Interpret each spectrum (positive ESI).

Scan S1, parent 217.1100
83.0494 26 C5H7O+ (loss of C5H10O4)
97.0649 13 C6H9O+ (loss of C4H8O4)
101.0598 13 C5H9O2+ (loss of C5H8O3)
111.0442 100 C6H7O2+ (loss of C4H10O3)
115.0755 34 C6H11O2+ (loss of C4H6O3)
123.0805 8 C8H11O+ (loss of C2H6O4)
129.0547 74 C6H9O3+ (loss of C4H8O2)
139.0755 6 C8H11O2+ (loss of C2H6O3)
143.0705 18 C7H11O3+ (loss of C3H6O2)
147.0652 6 C6H11O4+ (loss of C4H6O)
161.0811 14 C7H13O4+ (loss of C3H4O)
217.1071 33 precursor
ID: Ion C10H17O5+, likely [M+H]+ of C10H16O5; structure open. (p = 0.72). Elutes at 230 s.

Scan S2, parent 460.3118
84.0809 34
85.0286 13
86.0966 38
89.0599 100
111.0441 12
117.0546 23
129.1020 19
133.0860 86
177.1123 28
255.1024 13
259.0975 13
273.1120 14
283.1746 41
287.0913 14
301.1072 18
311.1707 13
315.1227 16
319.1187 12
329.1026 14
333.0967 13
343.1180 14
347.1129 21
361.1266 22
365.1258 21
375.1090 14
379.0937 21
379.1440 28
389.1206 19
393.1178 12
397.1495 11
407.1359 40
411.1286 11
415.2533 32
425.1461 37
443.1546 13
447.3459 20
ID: Ion formula probably C20H46NO10+. A better scan would help confirm this. Elutes at 232 s.

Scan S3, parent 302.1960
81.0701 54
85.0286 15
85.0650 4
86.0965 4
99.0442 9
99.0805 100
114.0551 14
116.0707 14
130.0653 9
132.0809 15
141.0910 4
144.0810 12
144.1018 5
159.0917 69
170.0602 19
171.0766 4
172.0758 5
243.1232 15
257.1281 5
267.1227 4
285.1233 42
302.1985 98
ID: Neutral losses: C3H9N to 243.1232. Small ions: 159.0917 C10H11N2+, 116.0707 C5H10NO2+, 114.0551 C5H8NO2+, 99.0805 C6H11O+, 99.0442 C5H7O2+, 85.0286 C4H5O2+, 81.0701 C6H9+. Possible markers: 159.0917 (tryptophan immonium). No formula scored well. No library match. Elutes at 234 s.

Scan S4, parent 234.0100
117.0574 5
188.0030 100 C8H8Cl2N+ (loss of CH2O2)
234.0086 6 precursor
ID: Ion C9H10Cl2NO2+, likely [M+H]+ of C9H9Cl2NO2; structure open. (p = 0.88). Elutes at 238 s.
Chance of each structure for C9H9Cl2NO2 [M+H]+: 2-amino-3-(2,4-dichlorophenyl)propanoic acid, NC(Cc1ccc(Cl)cc1Cl)C(=O)O, p=16% | 2-amino-3-(3,4-dichlorophenyl)propanoic acid, NC(Cc1ccc(Cl)c(Cl)c1)C(=O)O, p=11% | 2-(2,6-dichlorophenyl)-2-(methylamino)acetic acid, CNC(C(=O)O)c1c(Cl)cccc1Cl, p=3% | other, p=70%

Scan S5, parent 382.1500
83.0493 78 C5H7O+
84.0810 34 C5H10N+
85.0285 29 C4H5O2+
86.0965 47 C5H12N+
87.0442 21 C4H7O2+
99.0444 37 C5H7O2+
111.0442 86 C6H7O2+
120.0810 27 C8H10N+
125.0598 54 C7H9O2+
127.0396 36 C6H7O3+
129.1025 25
136.0758 36 C8H10NO+
143.0704 63 C7H11O3+
155.0341 96 C7H7O4+
157.0494 53 C7H9O4+
284.1851 49
286.1082 26 C16H16NO4+ (loss of C2H8O4)
301.1070 21 C17H17O5+ (loss of CH7NO3)
304.1190 39 C16H18NO5+ (loss of C2H6O3)
318.1365 44
319.1195 41
322.1308 27
329.1010 22
329.1384 40
332.1149 25
336.1484 22
346.1304 37
346.1675 26
347.1105 52
347.1530 49
350.1198 37
364.1379 100
364.1841 46
365.1221 72
365.1721 44
382.1508 66 precursor
ID: Ion formula C18H24NO8+; adduct and structure open. (p = 0.99). Elutes at 231 s.

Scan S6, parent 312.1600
99.0441 100 C5H7O2+
117.0547 29 C5H9O3+ (loss of C14H13N)
284.1966 4
ID: Ion formula probably C19H22NO3+. (p = 0.54). Elutes at 232 s.

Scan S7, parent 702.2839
84.0445 31 C4H6NO+
84.0809 4 C5H10N+
86.0966 4 C5H12N+
116.0711 7 C5H10NO2+
122.0602 19 C7H8NO+
129.1024 6 C6H13N2O+
130.0500 4 C5H8NO3+
144.0656 100 C6H10NO3+
150.0551 46 C8H8NO2+
161.0921 12 C6H13N2O3+
168.0658 9 C8H10NO3+
182.0813 77 C9H12NO3+
195.0767 10 C9H11N2O3+
196.0606 6 C9H10NO4+
209.0928 8 C10H13N2O3+
210.0762 33 C10H12NO4+
227.1032 19 C10H15N2O4+
237.0872 4 C11H13N2O4+
241.0822 7 C10H13N2O5+
255.0974 50 C11H15N2O5+
269.1131 22 C12H17N2O5+
270.0969 5 C12H16NO6+
272.1244 4 C11H18N3O5+
273.1079 13 C11H17N2O6+
287.1237 6 C12H19N2O6+
293.1142 6 C14H17N2O5+
338.1346 5 C15H20N3O6+
339.1187 5 C15H19N2O7+
353.1339 7 C16H21N2O7+
370.1626 9
416.1653 6
430.1813 4 C18H28N3O9+
610.2343 6 C26H36N5O12+ (loss of C3H8O3)
624.2462 5
642.2618 8 C27H40N5O13+ (loss of C2H4O2)
670.2599 16
ID: Ion formula probably C29H44N5O15+. (p = 0.75). Elutes at 235 s.

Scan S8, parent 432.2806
87.0442 5 C4H7O2+
89.0598 100 C4H9O2+
133.0860 69 C6H13O3+
177.1122 20 C8H17O4+
415.2538 18 C18H39O10+ (loss of NH3)
ID: Likely Nonaethylene glycol, OCCOCCOCCOCCOCCOCCOCCOCCOCCO (C18H38O10, [M+NH4]+). (p = 0.88). Elutes at 231 s.
Chance of each structure for C18H38O10 [M+NH4]+: Nonaethylene glycol, OCCOCCOCCOCCOCCOCCOCCOCCOCCO, p=88% | other, p=12%

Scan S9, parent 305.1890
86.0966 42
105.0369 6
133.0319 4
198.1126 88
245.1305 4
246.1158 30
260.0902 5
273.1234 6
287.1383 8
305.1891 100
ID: Neutral losses: C3H9N to 246.1158. Small ions: 86.0966 C5H12N+. Possible markers: 86.0966 (leucine or isoleucine immonium). No formula scored well. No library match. Elutes at 229 s.

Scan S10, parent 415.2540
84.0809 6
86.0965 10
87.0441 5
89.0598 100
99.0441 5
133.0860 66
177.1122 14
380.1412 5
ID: Small ions: 133.0860 C6H13O3+, 89.0598 C4H9O2+, 87.0441 C4H7O2+, 86.0965 C5H12N+, 84.0809 C5H10N+. Possible markers: 133.0860 (polyethylene glycol unit), 89.0598 (polyethylene glycol unit). No formula scored well. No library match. Elutes at 231 s.

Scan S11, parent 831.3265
84.0445 34 C4H6NO+
86.0968 4 C5H12N+
102.0552 7 C4H8NO2+
116.0708 6 C5H10NO2+
122.0601 23 C7H8NO+
130.0499 11 C5H8NO3+
144.0656 100 C6H10NO3+
147.0769 4 C5H11N2O3+
150.0550 38 C8H8NO2+
161.0922 13 C6H13N2O3+
168.0657 16 C8H10NO3+
182.0813 71 C9H12NO3+
195.0772 15 C9H11N2O3+
196.0600 8 C9H10NO4+
209.0928 7 C10H13N2O3+
210.0761 28 C10H12NO4+
213.0876 5
227.1032 17
237.0869 5 C11H13N2O4+
241.0818 14 C10H13N2O5+
255.0975 45 C11H15N2O5+
269.1132 18 C12H17N2O5+
270.0980 5
273.1078 12 C11H17N2O6+
353.1354 6
370.1609 5 C16H24N3O7+
416.1651 6 C29H22NO2+
545.2079 5
799.2935 7
813.3091 4
831.3251 5 precursor
ID: Ion formula probably C34H51N6O18+. (p = 0.52). Elutes at 232 s.

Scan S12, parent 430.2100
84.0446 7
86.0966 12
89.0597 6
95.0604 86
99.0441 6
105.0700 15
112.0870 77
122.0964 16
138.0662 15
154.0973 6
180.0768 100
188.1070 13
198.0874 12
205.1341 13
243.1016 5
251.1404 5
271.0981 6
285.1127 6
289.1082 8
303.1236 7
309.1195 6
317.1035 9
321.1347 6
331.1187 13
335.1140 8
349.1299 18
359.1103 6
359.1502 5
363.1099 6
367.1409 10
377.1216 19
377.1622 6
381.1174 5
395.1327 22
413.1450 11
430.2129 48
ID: Small ions: 154.0973 C7H12N3O+, 138.0662 C6H8N3O+, 122.0964 C8H12N+, 112.0870 C5H10N3+, 105.0700 C8H9+, 99.0441 C5H7O2+, 95.0604 C5H7N2+, 89.0597 C4H9O2+, 86.0966 C5H12N+, 84.0446 C4H6NO+. No formula scored well. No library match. Elutes at 235 s.

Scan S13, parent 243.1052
91.0543 83 C7H7+ (loss of C5H12O3S)
93.0700 5 C7H9+ (loss of C5H10O3S)
105.0699 16 C8H9+ (loss of C4H10O3S)
117.0699 12 C9H9+ (loss of C3H10O3S)
119.0855 7 C9H11+ (loss of C3H8O3S)
121.1012 5 C9H13+ (loss of C3H6O3S)
123.0808 5 C8H11O+ (loss of C4H8O2S)
128.0621 13 C10H8+•
131.0856 5 C10H11+ (loss of C2H8O3S)
133.1013 5 C10H13+ (loss of C2H6O3S)
137.0600 4 C8H9O2+ (loss of C4H10OS)
143.0857 100 C11H11+ (loss of CH8O3S)
151.0756 4 C9H11O2+ (loss of C3H8OS)
161.0962 80 C11H13O+ (loss of CH6O2S)
165.0550 4 C9H9O3+ (loss of C3H10S)
165.0913 6 C10H13O2+ (loss of C2H6OS)
179.1066 4 C11H15O2+ (loss of CH4OS)
225.0935 19
243.1089 21
ID: Ion C12H19O3S+, likely [M+H]+ of C12H18O3S; structure open. Likely class: Benzene and substituted derivatives. (p = 0.86). Elutes at 235 s.

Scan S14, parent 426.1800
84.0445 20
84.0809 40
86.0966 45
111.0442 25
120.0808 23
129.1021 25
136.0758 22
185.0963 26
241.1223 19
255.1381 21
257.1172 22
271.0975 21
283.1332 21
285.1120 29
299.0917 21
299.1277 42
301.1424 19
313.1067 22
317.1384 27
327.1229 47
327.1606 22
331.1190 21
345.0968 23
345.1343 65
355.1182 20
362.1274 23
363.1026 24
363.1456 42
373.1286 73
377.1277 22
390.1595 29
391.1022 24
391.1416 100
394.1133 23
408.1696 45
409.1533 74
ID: Neutral losses: NH3 to 409.1533, H2O to 408.1696, 2 H2O to 390.1595. Small ions: 136.0758 C8H10NO+, 129.1021 C6H13N2O+, 120.0808 C8H10N+, 111.0442 C6H7O2+, 86.0966 C5H12N+, 84.0809 C5H10N+, 84.0445 C4H6NO+. Possible markers: 136.0758 (tyrosine immonium), 120.0808 (phenylalanine immonium), 86.0966 (leucine or isoleucine immonium). No formula scored well. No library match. Elutes at 239 s.

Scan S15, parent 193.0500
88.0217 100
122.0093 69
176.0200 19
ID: Ion formula probably C10H9O4+. A better scan would help confirm this. Some main peaks are unassigned, so the spectrum may be mixed. Elutes at 233 s.

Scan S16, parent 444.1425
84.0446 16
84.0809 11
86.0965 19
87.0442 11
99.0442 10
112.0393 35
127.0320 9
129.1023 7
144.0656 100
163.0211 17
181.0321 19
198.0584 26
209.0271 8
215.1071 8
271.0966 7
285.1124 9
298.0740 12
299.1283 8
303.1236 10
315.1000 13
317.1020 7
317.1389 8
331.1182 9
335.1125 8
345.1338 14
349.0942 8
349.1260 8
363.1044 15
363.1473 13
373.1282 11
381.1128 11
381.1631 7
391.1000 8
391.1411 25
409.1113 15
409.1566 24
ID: Neutral losses: C5H7NO3 to 315.1000. Small ions: 144.0656 C6H10NO3+, 129.1023 C6H13N2O+, 112.0393 C5H6NO2+, 99.0442 C5H7O2+, 87.0442 C4H7O2+, 86.0965 C5H12N+, 84.0809 C5H10N+, 84.0446 C4H6NO+. Possible markers: 86.0965 (leucine or isoleucine immonium), 84.0446 (glutamate or glutamine fragment). No formula scored well. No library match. Elutes at 234 s.

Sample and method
Source given for the study: environmental samples
Instrument: Q Exactive
This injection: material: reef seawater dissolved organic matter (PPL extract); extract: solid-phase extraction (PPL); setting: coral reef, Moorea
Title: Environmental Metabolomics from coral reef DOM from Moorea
